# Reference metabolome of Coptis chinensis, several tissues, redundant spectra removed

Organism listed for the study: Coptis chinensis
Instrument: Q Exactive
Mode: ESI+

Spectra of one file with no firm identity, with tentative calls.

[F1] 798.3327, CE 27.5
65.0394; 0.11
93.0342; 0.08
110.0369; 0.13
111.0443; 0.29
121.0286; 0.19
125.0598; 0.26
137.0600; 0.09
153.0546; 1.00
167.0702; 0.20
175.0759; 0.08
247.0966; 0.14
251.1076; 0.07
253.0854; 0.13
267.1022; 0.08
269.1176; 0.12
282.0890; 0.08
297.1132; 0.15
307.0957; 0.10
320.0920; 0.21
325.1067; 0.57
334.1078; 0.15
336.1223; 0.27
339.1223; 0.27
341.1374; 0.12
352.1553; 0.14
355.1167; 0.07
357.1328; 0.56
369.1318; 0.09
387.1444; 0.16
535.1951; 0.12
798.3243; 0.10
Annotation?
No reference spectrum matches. No confident formula. Fragments with one fitting formula: 153.0546 C8H9O3+, 125.0598 C7H9O2+, 111.0443 C6H7O2+, 93.0342 C6H5O+.

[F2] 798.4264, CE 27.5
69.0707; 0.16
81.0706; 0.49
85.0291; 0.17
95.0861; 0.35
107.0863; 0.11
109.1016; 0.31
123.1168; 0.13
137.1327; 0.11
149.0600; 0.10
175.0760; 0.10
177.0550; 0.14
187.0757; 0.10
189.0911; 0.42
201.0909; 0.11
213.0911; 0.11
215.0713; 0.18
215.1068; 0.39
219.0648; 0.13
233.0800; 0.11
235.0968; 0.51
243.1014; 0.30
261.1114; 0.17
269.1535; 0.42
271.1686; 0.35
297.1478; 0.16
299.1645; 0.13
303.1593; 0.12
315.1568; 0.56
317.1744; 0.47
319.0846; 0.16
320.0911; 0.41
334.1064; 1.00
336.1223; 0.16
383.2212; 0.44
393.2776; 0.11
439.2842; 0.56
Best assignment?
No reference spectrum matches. No confident formula. Fragments with one fitting formula: 137.1327 C10H17+, 123.1168 C9H15+, 109.1016 C8H13+, 107.0863 C8H11+, 95.0861 C7H11+, 85.0291 C4H5O2+.

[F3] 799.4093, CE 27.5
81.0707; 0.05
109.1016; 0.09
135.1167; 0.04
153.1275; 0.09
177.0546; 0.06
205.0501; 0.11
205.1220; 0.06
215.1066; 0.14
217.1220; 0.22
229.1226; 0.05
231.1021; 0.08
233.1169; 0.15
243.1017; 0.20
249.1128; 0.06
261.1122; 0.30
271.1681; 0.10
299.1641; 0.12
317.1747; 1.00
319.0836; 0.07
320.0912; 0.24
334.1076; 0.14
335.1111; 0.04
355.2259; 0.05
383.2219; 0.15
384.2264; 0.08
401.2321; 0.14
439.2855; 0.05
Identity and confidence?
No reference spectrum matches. No confident formula. Fragments with one fitting formula: 153.1275 C10H17O+, 109.1016 C8H13+.

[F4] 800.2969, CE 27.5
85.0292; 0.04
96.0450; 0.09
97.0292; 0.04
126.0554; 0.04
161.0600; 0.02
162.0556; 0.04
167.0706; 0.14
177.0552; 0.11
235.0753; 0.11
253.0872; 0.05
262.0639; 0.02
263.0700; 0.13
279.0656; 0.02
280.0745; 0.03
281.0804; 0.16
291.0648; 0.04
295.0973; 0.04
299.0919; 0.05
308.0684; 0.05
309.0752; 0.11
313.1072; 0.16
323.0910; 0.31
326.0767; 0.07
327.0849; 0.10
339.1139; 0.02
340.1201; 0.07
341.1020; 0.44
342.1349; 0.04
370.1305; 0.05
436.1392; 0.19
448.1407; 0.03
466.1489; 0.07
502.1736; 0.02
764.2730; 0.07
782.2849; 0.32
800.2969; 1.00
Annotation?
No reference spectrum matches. No confident formula. Precursor loses H2O to 782.2849. Fragments with one fitting formula: 167.0706 C9H11O3+, 126.0554 C6H8NO2+, 97.0292 C5H5O2+, 96.0450 C5H6NO+.

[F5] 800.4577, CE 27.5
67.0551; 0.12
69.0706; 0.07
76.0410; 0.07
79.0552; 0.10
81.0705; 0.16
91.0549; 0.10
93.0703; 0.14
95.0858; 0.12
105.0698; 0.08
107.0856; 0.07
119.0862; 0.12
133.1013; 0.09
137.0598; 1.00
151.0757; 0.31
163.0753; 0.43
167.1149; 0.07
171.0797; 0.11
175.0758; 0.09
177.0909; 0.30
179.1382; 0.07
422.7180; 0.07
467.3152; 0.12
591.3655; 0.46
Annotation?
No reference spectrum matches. No confident formula. Fragments with one fitting formula: 151.0757 C9H11O2+, 133.1013 C10H13+, 119.0862 C9H11+, 107.0856 C8H11+, 105.0698 C8H9+, 95.0858 C7H11+, 93.0703 C7H9+, 91.0549 C7H7+, 81.0705 C6H9+, 69.0706 C5H9+.

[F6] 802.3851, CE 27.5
81.0342; 0.11 C5H5O+
85.0290; 0.07 C4H5O2+
93.0704; 0.08 C7H9+
97.0290; 0.05 C5H5O2+
99.0445; 1.00 C5H7O2+
105.0702; 0.13 C8H9+
107.0859; 0.11 C8H11+
117.0548; 0.10 C5H9O3+
127.0393; 0.05 C6H7O3+
133.0649; 0.20 C9H9O+
135.1169; 0.05 C10H15+
161.0597; 0.45 C10H9O2+
193.0859; 0.37 C11H13O3+
261.0969; 0.15 C11H17O7+
319.0833; 0.05
320.0888; 0.04
334.1069; 0.14 C20H16NO4+
423.1482; 0.05 C17H27O12+
Identity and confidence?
Tentative composition C38H60NO17+.

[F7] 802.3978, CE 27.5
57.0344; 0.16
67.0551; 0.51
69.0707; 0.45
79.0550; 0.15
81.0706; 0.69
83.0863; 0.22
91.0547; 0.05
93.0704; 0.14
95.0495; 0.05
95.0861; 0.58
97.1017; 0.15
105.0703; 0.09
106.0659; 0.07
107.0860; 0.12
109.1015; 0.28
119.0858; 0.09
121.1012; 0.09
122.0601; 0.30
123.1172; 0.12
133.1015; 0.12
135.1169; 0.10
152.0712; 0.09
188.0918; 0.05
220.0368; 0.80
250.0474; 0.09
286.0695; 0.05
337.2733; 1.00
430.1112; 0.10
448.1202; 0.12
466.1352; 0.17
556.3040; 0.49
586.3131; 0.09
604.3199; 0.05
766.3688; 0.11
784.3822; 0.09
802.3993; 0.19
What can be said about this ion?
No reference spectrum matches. No confident formula. Fragments with one fitting formula: 152.0712 C8H10NO2+, 135.1169 C10H15+, 133.1015 C10H13+, 123.1172 C9H15+, 122.0601 C7H8NO+, 121.1012 C9H13+, 119.0858 C9H11+, 109.1015 C8H13+, 107.0860 C8H11+, 106.0659 C7H8N+, 105.0703 C8H9+, 97.1017 C7H13+, 95.0861 C7H11+, 93.0704 C7H9+, 83.0863 C6H11+, 81.0706 C6H9+, 79.0550 C6H7+.

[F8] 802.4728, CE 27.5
67.0552; 0.17 C5H7+
79.0550; 0.08 C6H7+
81.0707; 0.18 C6H9+
93.0704; 0.10 C7H9+
95.0862; 0.17 C7H11+
107.0857; 0.08 C8H11+
109.1014; 0.08 C8H13+
119.0855; 0.07 C9H11+
121.1015; 0.10 C9H13+
131.0856; 0.04 C10H11+
137.0598; 1.00 C8H9O2+
151.0754; 0.34 C9H11O2+
163.0751; 0.14 C10H11O2+
165.0912; 0.07 C10H13O2+
177.0911; 0.14 C11H13O2+
189.0914; 0.16 C12H13O2+
191.1064; 0.11 C12H15O2+
201.0908; 0.07 C13H13O2+
203.1067; 0.05 C13H15O2+
253.1218; 0.07 C17H17O2+
261.2214; 0.04 C18H29O+
285.1115; 0.05 C17H17O4+
313.1423; 0.10
469.3293; 0.28
593.3846; 0.67 C37H53O6+
Best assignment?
Tentative composition C44H68NO12+.

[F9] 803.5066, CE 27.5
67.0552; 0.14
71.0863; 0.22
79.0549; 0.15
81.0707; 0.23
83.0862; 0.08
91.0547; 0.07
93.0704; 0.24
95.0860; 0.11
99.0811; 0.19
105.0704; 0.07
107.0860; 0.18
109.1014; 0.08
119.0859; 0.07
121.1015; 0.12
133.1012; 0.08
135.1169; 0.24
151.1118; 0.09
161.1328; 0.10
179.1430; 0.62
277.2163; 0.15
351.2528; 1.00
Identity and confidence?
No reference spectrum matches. No confident formula. Fragments with one fitting formula: 161.1328 C12H17+, 151.1118 C10H15O+, 135.1169 C10H15+, 133.1012 C10H13+, 121.1015 C9H13+, 119.0859 C9H11+, 109.1014 C8H13+, 107.0860 C8H11+, 105.0704 C8H9+, 99.0811 C6H11O+, 95.0860 C7H11+, 93.0704 C7H9+, 91.0547 C7H7+, 83.0862 C6H11+, 79.0549 C6H7+.

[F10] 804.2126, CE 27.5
290.0820; 0.09 C18H12NO3+
304.0601; 0.10 C18H10NO4+
318.0764; 0.14 C19H12NO4+
319.0839; 0.51 C19H13NO4+•
334.1072; 1.00 C20H16NO4+
355.0835; 0.07
358.0695; 0.06
360.0876; 0.09 C21H14NO5+
370.0704; 0.04 C22H12NO5+
372.0867; 0.06 C22H14NO5+
383.0786; 0.12 C23H13NO5+•
384.0869; 0.25 C23H14NO5+
386.1024; 0.07 C23H16NO5+
411.0738; 0.19 C24H13NO6+•
414.0622; 0.05 C23H12NO7+
416.0737; 0.08
418.1282; 0.16 C24H20NO6+
426.0972; 0.47 C25H16NO6+
444.1077; 0.16 C25H18NO7+
804.2125; 0.67 precursor
Best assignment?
Tentative composition C40H38NO17+.

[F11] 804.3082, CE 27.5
97.0289; 1.00 C5H5O2+
137.0598; 0.75 C8H9O2+
149.0235; 0.05 C8H5O3+
161.0595; 0.05 C10H9O2+
167.0339; 0.32 C8H7O4+
173.0600; 0.04 C11H9O2+
201.0547; 0.52 C12H9O3+
204.0417; 0.09
219.0655; 0.21 C12H11O4+
231.0646; 0.09 C13H11O4+
277.0857; 0.14 C18H13O3+
290.0543; 0.17
290.0840; 0.05
293.0809; 0.11 C18H13O4+
304.0621; 0.05
305.0805; 0.74 C19H13O4+
307.0960; 0.16 C19H15O4+
309.1118; 0.05 C19H17O4+
318.0762; 0.11 C19H12NO4+
319.0841; 0.38 C19H13NO4+•
320.0919; 0.30 C19H14NO4+
325.1080; 0.23 C19H17O5+
334.1069; 0.75 C20H16NO4+
337.1074; 0.41 C20H17O5+
355.1179; 0.60 C20H19O6+
433.1267; 0.04 C25H21O7+
439.1385; 0.34 C24H23O8+
451.1351; 0.15
457.1464; 0.04
469.1490; 0.27 C25H25O9+
487.1605; 0.18 C25H27O10+
Best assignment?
Tentative composition C39H50NO17+.

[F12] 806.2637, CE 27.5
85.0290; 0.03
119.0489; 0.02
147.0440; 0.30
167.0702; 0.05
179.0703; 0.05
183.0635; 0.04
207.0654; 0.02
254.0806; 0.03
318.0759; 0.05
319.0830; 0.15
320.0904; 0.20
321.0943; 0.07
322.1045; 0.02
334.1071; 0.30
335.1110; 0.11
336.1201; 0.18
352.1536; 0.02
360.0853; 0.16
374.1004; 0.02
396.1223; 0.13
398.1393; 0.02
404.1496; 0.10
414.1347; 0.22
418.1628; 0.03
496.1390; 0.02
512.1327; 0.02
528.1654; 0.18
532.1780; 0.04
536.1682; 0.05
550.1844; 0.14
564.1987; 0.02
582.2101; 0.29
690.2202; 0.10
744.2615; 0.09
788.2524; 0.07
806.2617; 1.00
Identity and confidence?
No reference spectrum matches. No confident formula. Precursor loses H2O to 788.2524. Fragments with one fitting formula: 85.0290 C4H5O2+.

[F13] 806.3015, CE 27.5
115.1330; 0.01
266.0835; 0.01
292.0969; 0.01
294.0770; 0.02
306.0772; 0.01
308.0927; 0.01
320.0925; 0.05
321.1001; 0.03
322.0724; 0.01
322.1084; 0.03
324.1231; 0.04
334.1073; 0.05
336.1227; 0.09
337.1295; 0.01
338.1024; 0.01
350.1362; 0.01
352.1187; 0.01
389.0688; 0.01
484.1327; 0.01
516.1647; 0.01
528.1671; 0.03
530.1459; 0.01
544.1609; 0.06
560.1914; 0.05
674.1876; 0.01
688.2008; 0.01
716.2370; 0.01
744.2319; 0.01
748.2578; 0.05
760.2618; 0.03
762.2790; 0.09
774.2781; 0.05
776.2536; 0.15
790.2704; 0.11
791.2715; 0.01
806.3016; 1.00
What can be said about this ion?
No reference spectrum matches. No confident formula. Precursor loses CH4O to 774.2781, C2H6O to 760.2618.

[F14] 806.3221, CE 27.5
97.0289; 0.43 C5H5O2+
145.0284; 0.42 C9H5O2+
151.0752; 0.33 C9H11O2+
164.0835; 0.09
167.0339; 0.19 C8H7O4+
175.0388; 0.07 C10H7O3+
175.0757; 0.05 C11H11O2+
176.0830; 0.16 C11H12O2+•
177.0546; 1.00 C10H9O3+
179.0700; 0.08 C10H11O3+
193.0862; 0.07 C11H13O3+
194.0936; 0.09
201.0546; 0.28 C12H9O3+
213.0542; 0.06 C13H9O3+
217.0862; 0.05 C13H13O3+
219.0648; 0.07 C12H11O4+
241.0857; 0.06 C15H13O3+
259.0963; 0.07 C15H15O4+
291.0865; 0.06 C15H15O6+
315.0859; 0.06 C17H15O6+
319.0842; 0.09
320.0910; 0.08 C19H14NO4+
334.1076; 0.17 C20H16NO4+
336.1191; 0.07
339.1228; 0.19 C20H19O5+
351.1222; 0.08 C21H19O5+
369.1329; 0.17 C21H21O6+
435.1445; 0.07 C25H23O7+
453.1517; 0.07
465.1539; 0.06 C26H25O8+
471.1647; 0.08 C25H27O9+
What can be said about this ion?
C39H52NO17+; most likely C39H48O17 as [M+NH4]+. No structure assigned.

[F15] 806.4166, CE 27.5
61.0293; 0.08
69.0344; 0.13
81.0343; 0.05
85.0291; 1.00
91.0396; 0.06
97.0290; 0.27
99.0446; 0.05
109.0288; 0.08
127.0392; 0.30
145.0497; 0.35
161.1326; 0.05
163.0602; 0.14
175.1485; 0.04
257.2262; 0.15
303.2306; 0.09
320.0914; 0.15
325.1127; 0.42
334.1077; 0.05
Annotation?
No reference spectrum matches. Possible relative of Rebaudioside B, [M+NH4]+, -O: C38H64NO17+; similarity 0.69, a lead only. No confident formula. Fragments with one fitting formula: 145.0497 C6H9O4+, 127.0392 C6H7O3+, 109.0288 C6H5O2+, 97.0290 C5H5O2+, 91.0396 C3H7O3+, 85.0291 C4H5O2+.

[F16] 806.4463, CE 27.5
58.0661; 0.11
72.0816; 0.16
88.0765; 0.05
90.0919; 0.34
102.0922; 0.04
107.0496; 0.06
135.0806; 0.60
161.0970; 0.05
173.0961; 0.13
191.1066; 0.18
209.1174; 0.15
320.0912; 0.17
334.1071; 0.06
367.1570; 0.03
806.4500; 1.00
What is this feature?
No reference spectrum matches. No confident formula. Fragments with one fitting formula: 135.0806 C9H11O+, 107.0496 C7H7O+, 90.0919 C4H12NO+.
